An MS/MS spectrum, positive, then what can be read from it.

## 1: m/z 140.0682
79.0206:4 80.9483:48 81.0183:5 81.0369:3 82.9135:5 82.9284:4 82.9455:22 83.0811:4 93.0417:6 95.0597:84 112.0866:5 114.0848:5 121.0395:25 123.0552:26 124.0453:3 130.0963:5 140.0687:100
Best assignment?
Ion formula C5H11NNaO2+; adduct and structure open. Another ion of the same compound would help confirm this. Some main peaks are unassigned, so the spectrum may be mixed. Observed at 0.3 min.

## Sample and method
Sample origin: Mus musculus
Acquired on: maXis
Preparation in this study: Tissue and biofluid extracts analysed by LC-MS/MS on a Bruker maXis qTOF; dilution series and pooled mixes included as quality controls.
Treatment: saline, no Streptococcus
Material: fluid
Data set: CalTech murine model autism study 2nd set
